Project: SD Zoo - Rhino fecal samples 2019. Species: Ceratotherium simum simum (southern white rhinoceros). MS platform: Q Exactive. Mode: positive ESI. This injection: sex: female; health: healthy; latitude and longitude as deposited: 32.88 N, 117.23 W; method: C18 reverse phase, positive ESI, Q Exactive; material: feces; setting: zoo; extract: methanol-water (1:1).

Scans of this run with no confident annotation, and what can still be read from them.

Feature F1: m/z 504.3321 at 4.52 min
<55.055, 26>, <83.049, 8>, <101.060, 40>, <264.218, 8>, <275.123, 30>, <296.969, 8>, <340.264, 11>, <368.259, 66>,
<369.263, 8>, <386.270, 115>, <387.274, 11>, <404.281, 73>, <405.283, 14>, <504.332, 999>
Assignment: Ion C29H46NO6+, likely [M+H]+ of C29H45NO6; structure open.
Fragment ions: 55.055 C4H7+; 83.049 C5H7O+; 101.060 C5H9O2+; 264.218 C13H30NO4+; 340.264 C23H34NO+; 368.259 C24H34NO2+; 386.270 C24H36NO3+; 404.281 C24H38NO4+; 504.332 C29H46NO6+ (precursor)

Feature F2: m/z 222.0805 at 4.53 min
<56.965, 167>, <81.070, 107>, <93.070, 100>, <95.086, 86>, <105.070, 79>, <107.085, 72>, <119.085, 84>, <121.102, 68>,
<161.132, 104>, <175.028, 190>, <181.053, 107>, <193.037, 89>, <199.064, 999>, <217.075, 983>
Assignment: Reads as calcium adduct ion (CaC10H16NO2+).

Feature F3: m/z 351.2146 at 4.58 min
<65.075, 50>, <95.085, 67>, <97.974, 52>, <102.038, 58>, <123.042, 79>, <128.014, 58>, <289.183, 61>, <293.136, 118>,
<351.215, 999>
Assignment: Tentative composition C18H32NaO5+. A better scan would help confirm this.

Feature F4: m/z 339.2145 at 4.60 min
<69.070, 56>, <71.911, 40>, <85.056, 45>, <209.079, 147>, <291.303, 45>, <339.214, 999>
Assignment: Tentative composition C17H32NaO5+. A better scan would help confirm this.
Fragment ions: 69.070 C5H9+; 209.079 C9H14NaO4+; 339.214 C17H32NaO5+ (precursor)

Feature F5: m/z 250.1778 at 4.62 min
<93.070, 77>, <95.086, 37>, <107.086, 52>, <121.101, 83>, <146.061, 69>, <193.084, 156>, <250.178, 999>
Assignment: The ion is C13H25NNaO2+. This ion alone may not settle the call.
Fragment ions: 93.070 C7H9+; 95.086 C7H11+; 107.086 C8H11+; 121.101 C9H13+; 250.178 C13H25NNaO2+ (precursor)

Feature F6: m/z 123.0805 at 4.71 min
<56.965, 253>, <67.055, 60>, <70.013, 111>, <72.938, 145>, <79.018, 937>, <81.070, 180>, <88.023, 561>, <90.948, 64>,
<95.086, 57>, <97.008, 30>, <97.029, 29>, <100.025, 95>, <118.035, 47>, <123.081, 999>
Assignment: Ion C8H11O+, likely [M+H]+ of C8H10O; structure open.

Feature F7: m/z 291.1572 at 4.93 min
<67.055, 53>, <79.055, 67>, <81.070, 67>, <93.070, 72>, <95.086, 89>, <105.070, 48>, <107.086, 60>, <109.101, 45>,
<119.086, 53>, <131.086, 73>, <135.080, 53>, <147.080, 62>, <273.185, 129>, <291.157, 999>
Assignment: Ion C15H24NaO4+, likely [M+Na]+ of C15H24O4; structure open.
Fragment ions: 67.055 C5H7+; 79.055 C6H7+; 81.070 C6H9+; 93.070 C7H9+; 95.086 C7H11+; 105.070 C8H9+; 107.086 C8H11+; 109.101 C8H13+; 119.086 C9H11+; 131.086 C10H11+; 135.080 C9H11O+; 147.080 C10H11O+; 291.157 C15H24NaO4+ (precursor)

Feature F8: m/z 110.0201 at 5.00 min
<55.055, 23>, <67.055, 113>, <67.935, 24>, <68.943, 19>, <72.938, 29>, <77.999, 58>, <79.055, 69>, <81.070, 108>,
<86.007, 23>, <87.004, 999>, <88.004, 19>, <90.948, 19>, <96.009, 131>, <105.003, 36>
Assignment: Formula: undetermined. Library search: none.

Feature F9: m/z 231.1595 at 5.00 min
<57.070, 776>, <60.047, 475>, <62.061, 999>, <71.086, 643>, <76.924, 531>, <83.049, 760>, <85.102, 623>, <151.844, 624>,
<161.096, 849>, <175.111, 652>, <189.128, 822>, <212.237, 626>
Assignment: Tentative composition C12H23O4+. A better scan would help confirm this.

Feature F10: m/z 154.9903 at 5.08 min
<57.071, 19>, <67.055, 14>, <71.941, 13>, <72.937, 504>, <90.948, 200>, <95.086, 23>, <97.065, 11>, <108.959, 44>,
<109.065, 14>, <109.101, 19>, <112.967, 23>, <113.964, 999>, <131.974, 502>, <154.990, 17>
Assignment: Reads as inorganic or metal-containing ion.

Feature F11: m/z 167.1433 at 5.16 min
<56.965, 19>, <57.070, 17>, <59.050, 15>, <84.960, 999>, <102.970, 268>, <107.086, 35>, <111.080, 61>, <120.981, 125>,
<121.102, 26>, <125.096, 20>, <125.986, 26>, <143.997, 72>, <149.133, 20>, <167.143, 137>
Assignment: The ion is C11H19O+. A better scan would help confirm this. Some main peaks are unassigned, so the spectrum may be mixed.

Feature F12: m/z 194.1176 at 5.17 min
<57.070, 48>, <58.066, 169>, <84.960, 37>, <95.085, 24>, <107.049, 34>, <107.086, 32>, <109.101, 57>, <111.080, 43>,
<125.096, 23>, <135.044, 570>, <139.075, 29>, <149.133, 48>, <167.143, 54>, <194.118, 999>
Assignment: Ion C11H16NO2+, likely [M]+ of C11H16NO2; structure open.
Fragment ions: 57.070 C4H9+; 58.066 C3H8N+; 95.085 C7H11+ (loss of C4H5NO2); 107.049 C7H7O+ (loss of C4H9NO); 107.086 C8H11+ (loss of C3H5NO2); 109.101 C8H13+ (loss of C3H3NO2); 111.080 C7H11O+ (loss of C4H5NO); 125.096 C8H13O+ (loss of C3H3NO); 135.044 C8H7O2+ (loss of C3H9N); 139.075 C8H11O2+ (loss of C3H5N); 194.118 C11H16NO2+ (precursor)
Chance of each structure for C11H16NO2 [M]+: (4-carboxyphenyl)methyl-trimethylazanium, C[N+](C)(C)Cc1ccc(C(=O)O)cc1 0.46; other 0.54

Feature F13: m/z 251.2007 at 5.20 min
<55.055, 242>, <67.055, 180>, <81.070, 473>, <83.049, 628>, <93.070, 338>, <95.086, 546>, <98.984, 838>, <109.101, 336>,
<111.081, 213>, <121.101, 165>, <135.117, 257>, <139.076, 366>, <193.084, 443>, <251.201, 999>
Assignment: The ion is C16H27O2+.
Fragment ions: 55.055 C4H7+; 67.055 C5H7+; 81.070 C6H9+; 83.049 C5H7O+; 93.070 C7H9+; 95.086 C7H11+; 109.101 C8H13+; 111.081 C7H11O+; 121.101 C9H13+; 135.117 C10H15+; 139.076 C8H11O2+; 251.201 C16H27O2+ (precursor)

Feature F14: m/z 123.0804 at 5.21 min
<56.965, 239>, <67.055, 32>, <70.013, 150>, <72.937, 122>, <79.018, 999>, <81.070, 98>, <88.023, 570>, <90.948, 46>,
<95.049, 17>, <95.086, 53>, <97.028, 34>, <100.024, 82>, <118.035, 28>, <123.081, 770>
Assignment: Ion C8H11O+, likely [M+H]+ of C8H10O; structure open.

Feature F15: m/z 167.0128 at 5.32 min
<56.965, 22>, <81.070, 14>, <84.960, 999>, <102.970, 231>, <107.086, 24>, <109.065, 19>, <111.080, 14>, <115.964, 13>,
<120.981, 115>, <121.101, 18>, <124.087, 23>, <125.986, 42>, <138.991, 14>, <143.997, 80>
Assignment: Reads as inorganic or metal-containing ion.

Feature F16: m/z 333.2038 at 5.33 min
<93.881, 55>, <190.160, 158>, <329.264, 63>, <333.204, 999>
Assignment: Tentative composition C18H30NaO4+. A better scan would help confirm this.

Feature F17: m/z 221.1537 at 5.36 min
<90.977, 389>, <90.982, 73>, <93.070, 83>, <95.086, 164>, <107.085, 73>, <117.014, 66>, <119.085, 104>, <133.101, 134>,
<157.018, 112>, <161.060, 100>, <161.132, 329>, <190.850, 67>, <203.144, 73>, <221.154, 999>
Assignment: The ion is C14H21O2+.
Fragment ions: 93.070 C7H9+; 95.086 C7H11+; 107.085 C8H11+; 119.085 C9H11+; 133.101 C10H13+ (loss of C4H8O2); 161.132 C12H17+ (loss of C2H4O2); 203.144 C14H19O+ (loss of H2O); 221.154 C14H21O2+ (precursor)

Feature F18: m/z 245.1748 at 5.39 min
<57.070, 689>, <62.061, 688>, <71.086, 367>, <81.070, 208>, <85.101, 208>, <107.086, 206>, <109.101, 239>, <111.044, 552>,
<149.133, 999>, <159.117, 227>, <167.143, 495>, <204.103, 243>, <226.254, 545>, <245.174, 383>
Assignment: Tentative composition C13H25O4+.
Fragment ions: 57.070 C4H9+; 71.086 C5H11+; 81.070 C6H9+; 85.101 C6H13+; 107.086 C8H11+; 109.101 C8H13+; 111.044 C6H7O2+; 149.133 C11H17+ (loss of C2H8O4); 159.117 C12H15+ (loss of CH10O4); 167.143 C11H19O+ (loss of C2H6O3); 245.174 C13H25O4+ (precursor)
Chance of each structure for C13H24O4 [M+H]+: CC(=O)OC1C(C)C(O)C(C)(CO)CC1(C)C 0.13; CC(=O)OC1C(O)C(C)C(C)(CO)CC1(C)C 0.11; 12-methoxy-12-oxododecanoic acid, COC(=O)CCCCCCCCCCC(=O)O 0.07; other 0.69

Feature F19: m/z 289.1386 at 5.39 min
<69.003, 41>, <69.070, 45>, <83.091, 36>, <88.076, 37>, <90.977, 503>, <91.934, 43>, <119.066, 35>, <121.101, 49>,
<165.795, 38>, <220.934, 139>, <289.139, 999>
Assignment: By mass alone: 88.076 C4H10NO+, 69.070 C5H9+. Formula: undetermined. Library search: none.

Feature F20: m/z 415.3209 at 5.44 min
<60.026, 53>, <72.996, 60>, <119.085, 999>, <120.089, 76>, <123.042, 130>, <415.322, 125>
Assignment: Tentative composition C27H43O3+.
Fragment ions: 119.085 C9H11+; 415.322 C27H43O3+ (precursor)

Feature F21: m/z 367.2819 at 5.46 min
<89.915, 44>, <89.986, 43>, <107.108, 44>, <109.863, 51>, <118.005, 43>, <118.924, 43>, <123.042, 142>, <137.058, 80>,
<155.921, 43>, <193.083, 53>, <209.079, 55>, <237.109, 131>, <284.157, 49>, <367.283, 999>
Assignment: Tentative composition C20H40NaO4+. A better scan would help confirm this.

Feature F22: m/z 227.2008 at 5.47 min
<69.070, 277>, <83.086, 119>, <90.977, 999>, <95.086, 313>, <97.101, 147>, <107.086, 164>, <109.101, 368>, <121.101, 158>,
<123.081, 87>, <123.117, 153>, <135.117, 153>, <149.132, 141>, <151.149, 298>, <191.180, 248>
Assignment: Ion C14H27O2+, likely [M+H]+ of C14H26O2; structure open.
Fragment ions: 69.070 C5H9+; 83.086 C6H11+; 95.086 C7H11+; 97.101 C7H13+; 107.086 C8H11+; 109.101 C8H13+; 121.101 C9H13+; 123.081 C8H11O+; 123.117 C9H15+; 149.132 C11H17+ (loss of C3H10O2); 151.149 C11H19+ (loss of C3H8O2); 191.180 C14H23+ (loss of 2 H2O)

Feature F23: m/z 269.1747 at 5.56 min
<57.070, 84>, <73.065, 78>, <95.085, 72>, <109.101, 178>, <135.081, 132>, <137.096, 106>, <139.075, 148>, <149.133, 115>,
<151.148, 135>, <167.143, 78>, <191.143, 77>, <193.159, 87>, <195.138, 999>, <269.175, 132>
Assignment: Ion C15H25O4+, likely [M+H]+ of C15H24O4; structure open.
Fragment ions: 57.070 C4H9+; 73.065 C4H9O+; 95.085 C7H11+; 109.101 C8H13+; 135.081 C9H11O+; 137.096 C9H13O+; 139.075 C8H11O2+; 149.133 C11H17+; 151.148 C11H19+; 167.143 C11H19O+; 191.143 C13H19O+ (loss of C2H6O3); 193.159 C13H21O+ (loss of C2H4O3); 195.138 C12H19O2+ (loss of C3H6O2); 269.175 C15H25O4+ (precursor)

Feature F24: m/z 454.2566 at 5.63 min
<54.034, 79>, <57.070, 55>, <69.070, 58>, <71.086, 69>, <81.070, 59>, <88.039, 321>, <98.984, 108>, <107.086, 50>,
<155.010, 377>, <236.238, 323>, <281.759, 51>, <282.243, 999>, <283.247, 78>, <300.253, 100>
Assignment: A weak lead: LPS O-14:1, C20H40NO8P, [M+H]+.
Fragment ions: 54.034 C3H4N+; 57.070 C4H9+; 69.070 C5H9+; 71.086 C5H11+; 81.070 C6H9+; 88.039 C3H6NO2+; 98.984 H4O4P+; 107.086 C8H11+; 155.010 C3H8O5P+; 236.238 C16H30N+; 282.243 C17H32NO2+

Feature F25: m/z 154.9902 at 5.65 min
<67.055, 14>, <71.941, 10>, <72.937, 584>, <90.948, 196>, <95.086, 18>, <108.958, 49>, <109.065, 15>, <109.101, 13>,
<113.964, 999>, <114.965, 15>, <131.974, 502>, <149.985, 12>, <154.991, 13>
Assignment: Reads as inorganic or metal-containing ion.

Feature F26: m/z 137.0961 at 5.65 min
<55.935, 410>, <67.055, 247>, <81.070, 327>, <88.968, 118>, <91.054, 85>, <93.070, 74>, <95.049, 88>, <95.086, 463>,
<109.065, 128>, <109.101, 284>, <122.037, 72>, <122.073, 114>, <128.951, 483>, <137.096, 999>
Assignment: The ion is C9H13O+.
Fragment ions: 67.055 C5H7+ (loss of C4H6O); 81.070 C6H9+ (loss of C3H4O); 91.054 C7H7+ (loss of C2H6O); 93.070 C7H9+ (loss of C2H4O); 95.049 C6H7O+ (loss of C3H6); 95.086 C7H11+ (loss of C2H2O); 109.065 C7H9O+ (loss of C2H4); 109.101 C8H13+ (loss of CO); 122.073 C8H10O+•; 137.096 C9H13O+ (precursor)

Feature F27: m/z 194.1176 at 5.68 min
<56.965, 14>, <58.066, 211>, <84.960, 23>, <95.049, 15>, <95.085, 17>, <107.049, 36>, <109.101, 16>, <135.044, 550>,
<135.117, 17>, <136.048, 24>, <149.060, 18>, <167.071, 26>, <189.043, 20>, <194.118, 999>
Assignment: [M]+ of C11H16NO2; best candidate, uncertain: (4-carboxyphenyl)methyl-trimethylazanium, C[N+](C)(C)Cc1ccc(C(=O)O)cc1.
Fragment ions: 58.066 C3H8N+; 107.049 C7H7O+ (loss of C4H9NO); 135.044 C8H7O2+ (loss of C3H9N); 194.118 C11H16NO2+ (precursor)
Chance of each structure for C11H16NO2 [M]+: (4-carboxyphenyl)methyl-trimethylazanium, C[N+](C)(C)Cc1ccc(C(=O)O)cc1 0.56; (3-carboxyphenyl)methyl-trimethylazanium, C[N+](C)(C)Cc1cccc(C(=O)O)c1 0.06; other 0.38

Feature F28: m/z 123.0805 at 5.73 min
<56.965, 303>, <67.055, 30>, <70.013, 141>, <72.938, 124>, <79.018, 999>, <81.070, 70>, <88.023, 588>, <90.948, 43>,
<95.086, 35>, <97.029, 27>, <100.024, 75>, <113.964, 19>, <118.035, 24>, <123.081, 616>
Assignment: Ion C8H11O+, likely [M+H]+ of C8H10O; structure open.

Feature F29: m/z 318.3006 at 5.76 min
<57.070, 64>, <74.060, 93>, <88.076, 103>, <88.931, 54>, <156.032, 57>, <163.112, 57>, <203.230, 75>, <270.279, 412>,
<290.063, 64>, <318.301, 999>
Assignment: Ion C18H40NO3+, likely [M+H]+ of C18H39NO3; structure open.
Fragment ions: 57.070 C4H9+; 74.060 C3H8NO+; 88.076 C4H10NO+; 270.279 C17H36NO+ (loss of CH4O2); 318.301 C18H40NO3+ (precursor)
